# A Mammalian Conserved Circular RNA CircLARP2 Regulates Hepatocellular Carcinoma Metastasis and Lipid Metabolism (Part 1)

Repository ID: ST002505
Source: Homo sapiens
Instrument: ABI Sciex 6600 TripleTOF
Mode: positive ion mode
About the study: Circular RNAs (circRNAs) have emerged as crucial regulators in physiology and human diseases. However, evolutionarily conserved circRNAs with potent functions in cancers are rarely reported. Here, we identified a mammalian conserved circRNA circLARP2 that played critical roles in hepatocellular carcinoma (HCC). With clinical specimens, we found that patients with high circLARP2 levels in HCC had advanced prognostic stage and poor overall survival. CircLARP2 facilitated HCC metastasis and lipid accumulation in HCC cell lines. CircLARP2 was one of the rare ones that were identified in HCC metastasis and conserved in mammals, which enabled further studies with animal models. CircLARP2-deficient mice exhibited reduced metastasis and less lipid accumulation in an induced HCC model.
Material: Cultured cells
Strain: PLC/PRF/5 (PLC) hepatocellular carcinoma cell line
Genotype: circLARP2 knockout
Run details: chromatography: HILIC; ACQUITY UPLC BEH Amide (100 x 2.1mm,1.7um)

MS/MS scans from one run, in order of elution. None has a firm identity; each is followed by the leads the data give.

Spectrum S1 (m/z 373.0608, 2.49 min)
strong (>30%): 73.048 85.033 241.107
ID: Ion formula C16H18KN2O4S+; adduct and structure open. This ion alone may not settle the call.

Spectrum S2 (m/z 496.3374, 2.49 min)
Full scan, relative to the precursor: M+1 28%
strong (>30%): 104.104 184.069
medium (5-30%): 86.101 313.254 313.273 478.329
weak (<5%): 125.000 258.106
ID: Ion formula C24H51NO7P+; adduct and structure open. A better scan would help confirm this. Much of the strong signal is not assigned to this ion.

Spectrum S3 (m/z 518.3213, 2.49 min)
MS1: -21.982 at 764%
strong (>30%): 104.110 459.250 [C21H41NaO7P+ loss of C3H9N]
medium (5-30%): 86.095 146.983 [C4H4O4P+] 184.076 [C12H10NO+] 478.347
ID: Probably LPC 16:0, C24H50NO7P, as [M+Na]+.

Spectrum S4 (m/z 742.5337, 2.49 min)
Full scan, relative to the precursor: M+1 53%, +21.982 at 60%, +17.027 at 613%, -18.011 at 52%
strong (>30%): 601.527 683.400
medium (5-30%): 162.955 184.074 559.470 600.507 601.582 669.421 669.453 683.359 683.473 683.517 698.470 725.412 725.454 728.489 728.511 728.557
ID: Ion formula probably C41H77NO8P+.

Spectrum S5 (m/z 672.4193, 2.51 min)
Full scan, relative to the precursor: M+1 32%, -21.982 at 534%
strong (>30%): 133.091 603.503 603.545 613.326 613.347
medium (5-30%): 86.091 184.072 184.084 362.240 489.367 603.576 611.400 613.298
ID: Ion formula probably C33H64NNaO9P+. A better scan would help confirm this.

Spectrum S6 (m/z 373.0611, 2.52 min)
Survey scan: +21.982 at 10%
strong (>30%): 85.029 [C4H5O2+] 109.098 114.036 [C5H8NS+] 148.045 160.038 [C9H6NO2+] 217.068 [C13H13OS+] 223.091 [C11H15N2OS+] 283.030 [C13H12KN2OS+ loss of C3H6O3] 355.057
ID: Likely Penicillin G, CC1(C)SC2C(NC(=O)Cc3ccccc3)C(=O)N2C1C(=O)O or a close isomer (C16H18N2O4S, [M+K]+). Class: Peptidomimetics. This ion alone may not settle the call.

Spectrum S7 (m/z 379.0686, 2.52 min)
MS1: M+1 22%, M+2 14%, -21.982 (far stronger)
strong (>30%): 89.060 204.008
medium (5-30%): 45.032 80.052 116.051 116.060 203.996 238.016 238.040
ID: Low-mass fragments fit 89.060 C4H9O2+, 45.032 C2H5O+.

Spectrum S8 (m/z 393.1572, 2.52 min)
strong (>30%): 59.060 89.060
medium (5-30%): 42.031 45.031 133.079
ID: Low-mass fragments fit 89.060 C4H9O2+, 59.060 C2H7N2+. The spectrum may be mixed.

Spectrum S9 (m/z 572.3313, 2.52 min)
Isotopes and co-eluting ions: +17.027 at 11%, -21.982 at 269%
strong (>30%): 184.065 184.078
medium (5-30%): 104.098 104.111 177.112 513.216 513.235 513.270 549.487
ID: Ion formula probably C27H52NNaO8P+. A better scan would help confirm this.

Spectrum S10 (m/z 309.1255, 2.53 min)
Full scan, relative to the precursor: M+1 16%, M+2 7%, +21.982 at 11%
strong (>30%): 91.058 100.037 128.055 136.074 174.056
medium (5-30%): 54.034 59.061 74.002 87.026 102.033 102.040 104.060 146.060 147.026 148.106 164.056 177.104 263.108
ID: Ion formula probably C15H21N2O3S+. A better scan would help confirm this. Much of the strong signal is not assigned to this ion.

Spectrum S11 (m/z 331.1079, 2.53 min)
strong (>30%): 98.987 [C2H4NaOS+] 130.057 251.150 [C15H20N2Na+ loss of SO3] 253.132 [C14H18N2NaO+ loss of CH2O2S] 268.181
ID: Likely benzylpenilloic acid, CC1(C)SC(CNC(=O)Cc2ccccc2)NC1C(=O)O (C15H20N2O3S, [M+Na]+). Class: Carboxylic acids and derivatives. This ion alone may not settle the call. The spectrum may be mixed.

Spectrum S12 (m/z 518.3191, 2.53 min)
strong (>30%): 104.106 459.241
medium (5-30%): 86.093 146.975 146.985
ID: Ion formula probably C24H50NNaO7P+. A better scan would help confirm this. Much of the strong signal is not assigned to this ion.

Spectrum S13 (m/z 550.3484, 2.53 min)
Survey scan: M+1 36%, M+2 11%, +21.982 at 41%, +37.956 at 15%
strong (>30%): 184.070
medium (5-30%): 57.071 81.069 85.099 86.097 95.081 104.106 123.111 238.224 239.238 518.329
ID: Ion formula probably C27H53NO8P+. This ion alone may not settle the call.

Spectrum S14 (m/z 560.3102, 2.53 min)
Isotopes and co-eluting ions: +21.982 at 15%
strong (>30%): 104.107 [C5H14NO+] 501.234 [C23H43KO7P+ loss of C3H9N]
medium (5-30%): 184.067 379.074 550.478
ID: Probably LPC 18:1, C26H52NO7P, as [M+K]+. A better scan would help confirm this.

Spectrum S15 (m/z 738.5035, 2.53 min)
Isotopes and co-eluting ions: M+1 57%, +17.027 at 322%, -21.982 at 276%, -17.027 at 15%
strong (>30%): 738.508 [C39H74NNaO8P+ precursor]
medium (5-30%): 164.009 361.288 575.527 597.439 597.480 597.514 679.485 695.438 695.464 [C37H69NaO8P+ loss of C2H5N] 736.185
ID: Probably PE 34:2, C39H74NO8P, as [M+Na]+.

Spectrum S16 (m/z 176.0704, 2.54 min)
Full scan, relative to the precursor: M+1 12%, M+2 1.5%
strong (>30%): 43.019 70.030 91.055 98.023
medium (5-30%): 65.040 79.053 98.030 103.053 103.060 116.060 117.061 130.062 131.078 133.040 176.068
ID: Ion formula C10H10NO2+; adduct and structure open. Possibly formed in the source.

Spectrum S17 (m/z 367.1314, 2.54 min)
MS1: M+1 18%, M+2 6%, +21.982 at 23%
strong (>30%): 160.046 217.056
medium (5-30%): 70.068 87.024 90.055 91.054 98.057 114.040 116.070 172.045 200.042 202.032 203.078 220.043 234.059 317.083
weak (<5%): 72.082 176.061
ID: Ion C17H23N2O5S+, likely [M+H]+ of C17H22N2O5S; structure open.

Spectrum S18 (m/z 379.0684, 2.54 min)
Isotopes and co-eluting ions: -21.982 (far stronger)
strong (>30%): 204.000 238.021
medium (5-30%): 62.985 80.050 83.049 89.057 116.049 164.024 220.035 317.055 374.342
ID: Low-mass fragments fit 116.049 C8H6N+, 80.050 C5H6N+.

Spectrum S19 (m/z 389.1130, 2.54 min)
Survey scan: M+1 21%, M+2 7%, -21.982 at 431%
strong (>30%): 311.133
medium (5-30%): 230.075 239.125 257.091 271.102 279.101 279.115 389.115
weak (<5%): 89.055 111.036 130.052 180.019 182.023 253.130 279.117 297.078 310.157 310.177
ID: Ion formula C17H22N2NaO5S+; adduct and structure open.

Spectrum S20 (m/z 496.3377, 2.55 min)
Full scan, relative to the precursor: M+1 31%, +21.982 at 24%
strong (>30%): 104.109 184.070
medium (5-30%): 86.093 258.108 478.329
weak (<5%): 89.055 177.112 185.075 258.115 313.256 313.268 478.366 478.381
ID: Ion formula C24H51NO7P+; adduct and structure open. A better scan would help confirm this.

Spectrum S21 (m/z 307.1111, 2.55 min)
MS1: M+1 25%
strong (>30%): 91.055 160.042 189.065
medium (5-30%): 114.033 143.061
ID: Candidate ion formulas, none certain: C15H19N2O3S+ (100% of fragment height). Low-mass fragments fit 91.055 C7H7+.

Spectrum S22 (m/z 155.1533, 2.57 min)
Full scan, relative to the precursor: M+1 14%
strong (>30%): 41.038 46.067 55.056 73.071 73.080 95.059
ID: Ion formula C9H19N2+; adduct and structure open. A better scan would help confirm this. Much of the strong signal is not assigned to this ion.

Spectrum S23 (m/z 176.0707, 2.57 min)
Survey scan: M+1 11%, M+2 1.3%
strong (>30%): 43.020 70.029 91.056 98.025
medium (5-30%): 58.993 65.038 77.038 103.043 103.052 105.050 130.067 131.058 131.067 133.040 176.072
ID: Ion formula C10H10NO2+; adduct and structure open. Possibly formed in the source. Much of the strong signal is not assigned to this ion.

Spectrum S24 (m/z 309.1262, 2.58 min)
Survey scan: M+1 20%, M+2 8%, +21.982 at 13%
strong (>30%): 100.036 128.051 [C9H6N+] 174.056 [C7H12NO2S+]
medium (5-30%): 59.063 60.047 86.002 87.024 91.059 91.063 94.063 102.036 [C4H8NS+] 104.054 [C4H10NS+] 115.016 136.067 146.063 [C6H12NOS+] 159.087 177.106 [C7H17N2OS+] 263.110
ID: [M+H]+ of C15H20N2O3S; best candidate, uncertain: benzylpenilloic acid, CC1(C)SC(CNC(=O)Cc2ccccc2)NC1C(=O)O. A better scan would help confirm this.
Ranked candidates for C15H20N2O3S [M+H]+: benzylpenilloic acid, CC1(C)SC(CNC(=O)Cc2ccccc2)NC1C(=O)O: 53% | none of these: 47%

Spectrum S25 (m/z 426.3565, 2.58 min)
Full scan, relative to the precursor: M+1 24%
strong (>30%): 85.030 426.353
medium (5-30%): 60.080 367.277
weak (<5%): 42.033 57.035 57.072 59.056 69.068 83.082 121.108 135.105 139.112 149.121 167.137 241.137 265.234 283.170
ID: Ion formula C25H48NO4+; adduct and structure open. A better scan would help confirm this. Much of the strong signal is not assigned to this ion.
